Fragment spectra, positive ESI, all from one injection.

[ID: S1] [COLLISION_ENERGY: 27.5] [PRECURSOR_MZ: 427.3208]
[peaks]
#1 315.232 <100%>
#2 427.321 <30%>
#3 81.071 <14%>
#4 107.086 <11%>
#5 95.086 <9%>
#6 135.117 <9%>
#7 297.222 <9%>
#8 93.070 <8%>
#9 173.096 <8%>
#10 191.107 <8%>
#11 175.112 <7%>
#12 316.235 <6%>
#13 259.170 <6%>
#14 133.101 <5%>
Likely formula C28H42O3 ([M+H]+, ion C28H43O3+). Estimated probability 0.82.
Fragment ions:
- 81.071 = C6H9+
- 93.070 = C7H9+
- 95.086 = C7H11+
- 107.086 = C8H11+
- 133.101 = C10H13+
- 135.117 = C10H15+
- 173.096 = C12H13O+
- 175.112 = C12H15O+
- 191.107 = C12H15O2+
- 259.170 = C17H23O2+ loss of C11H20O
- 297.222 = C21H29O+ loss of C7H14O2
- 315.232 = C21H31O2+ loss of C7H12O
- 427.321 = C28H43O3+ precursor

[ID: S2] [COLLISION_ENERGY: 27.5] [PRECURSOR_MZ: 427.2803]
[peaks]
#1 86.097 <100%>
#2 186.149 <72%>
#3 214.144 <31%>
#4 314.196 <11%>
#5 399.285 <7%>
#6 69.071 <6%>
Likely formula C22H38N2O6 ([M+H]+, ion C22H39N2O6+). Estimated probability 0.84.
Candidates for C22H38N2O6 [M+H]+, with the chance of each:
- Angolide, CCC(C)C1N=C(O)C(C(C)C)OC(=O)C(C(C)CC)N=C(O)C(C(C)C)OC1=O: 0.43
- CC(C)C1OC(=O)C(C(C)C)N(C)C(=O)C(C(C)C)OC(=O)C(C(C)C)N(C)C1=O: 0.16
- something else: 0.41
Fragment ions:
- 69.071 = C5H9+
- 86.097 = C5H12N+
- 186.149 = C10H20NO2+
- 214.144 = C11H20NO3+
- 314.196 = C16H28NO5+ loss of C6H11NO

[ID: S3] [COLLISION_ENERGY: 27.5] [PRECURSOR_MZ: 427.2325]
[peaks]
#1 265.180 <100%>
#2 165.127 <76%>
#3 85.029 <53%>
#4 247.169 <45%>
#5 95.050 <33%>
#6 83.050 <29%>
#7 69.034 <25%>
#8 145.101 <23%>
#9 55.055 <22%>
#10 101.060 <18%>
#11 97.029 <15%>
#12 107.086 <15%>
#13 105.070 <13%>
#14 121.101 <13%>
Likely formula C22H34O8 ([M+H]+, ion C22H35O8+). Estimated probability 0.75.
Fragment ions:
- 55.055 = C4H7+
- 69.034 = C4H5O+
- 83.050 = C5H7O+
- 85.029 = C4H5O2+
- 95.050 = C6H7O+
- 97.029 = C5H5O2+
- 101.060 = C5H9O2+
- 105.070 = C8H9+
- 107.086 = C8H11+
- 121.101 = C9H13+
- 145.101 = C11H13+
- 165.127 = C11H17O+
- 247.169 = C16H23O2+ loss of C6H12O6
- 265.180 = C16H25O3+ loss of C6H10O5

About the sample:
Organism listed for the study: Taraxacum mongolicum
MS platform: Q Exactive
Data set: Reference metabolome of Taraxacum mongolicum, several tissues, redundant spectra removed
